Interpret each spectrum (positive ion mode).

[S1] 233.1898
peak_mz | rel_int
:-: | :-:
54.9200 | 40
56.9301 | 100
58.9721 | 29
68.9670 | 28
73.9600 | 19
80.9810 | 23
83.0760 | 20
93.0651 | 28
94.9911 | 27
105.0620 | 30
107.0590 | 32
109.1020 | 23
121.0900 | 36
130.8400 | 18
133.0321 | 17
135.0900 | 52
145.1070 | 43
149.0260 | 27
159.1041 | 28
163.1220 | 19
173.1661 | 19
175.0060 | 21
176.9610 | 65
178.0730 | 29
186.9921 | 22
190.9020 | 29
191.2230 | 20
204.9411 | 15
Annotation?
Unknown. RT 37.8 min.

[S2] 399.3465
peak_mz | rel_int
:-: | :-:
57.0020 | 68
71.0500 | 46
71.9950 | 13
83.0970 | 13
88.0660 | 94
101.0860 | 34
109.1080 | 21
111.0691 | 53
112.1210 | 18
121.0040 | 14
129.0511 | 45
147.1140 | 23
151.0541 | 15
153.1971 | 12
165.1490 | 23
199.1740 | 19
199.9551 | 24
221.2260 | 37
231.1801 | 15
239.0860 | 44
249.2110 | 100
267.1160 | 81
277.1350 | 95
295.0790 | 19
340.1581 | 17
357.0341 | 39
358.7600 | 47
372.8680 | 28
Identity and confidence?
Best ion formula, uncertain: C24H47O4+. Much of the strong signal is not assigned to this ion. RT 37.8 min.

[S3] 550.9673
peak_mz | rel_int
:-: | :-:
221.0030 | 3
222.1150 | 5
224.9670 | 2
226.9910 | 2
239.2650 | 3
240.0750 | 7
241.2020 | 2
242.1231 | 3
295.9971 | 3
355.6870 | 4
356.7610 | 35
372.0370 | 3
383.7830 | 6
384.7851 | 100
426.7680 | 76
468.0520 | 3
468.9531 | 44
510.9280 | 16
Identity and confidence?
Likely inorganic or metal-containing ion. RT 37.9 min.

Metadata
Organism or sample type: Homo sapiens
Mass spectrometer: Orbitrap Eclipse
Study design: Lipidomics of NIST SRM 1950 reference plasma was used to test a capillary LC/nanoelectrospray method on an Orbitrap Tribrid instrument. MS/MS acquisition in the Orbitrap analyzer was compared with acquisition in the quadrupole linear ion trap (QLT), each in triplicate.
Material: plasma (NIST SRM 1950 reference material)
Method: MS/MS in quadrupole linear ion trap
Data set: Maximizing MS/MS Acquisition for Lipidomics Using Capillary Separation and Orbitrap Tribrid Mass Spectrometer
MassIVE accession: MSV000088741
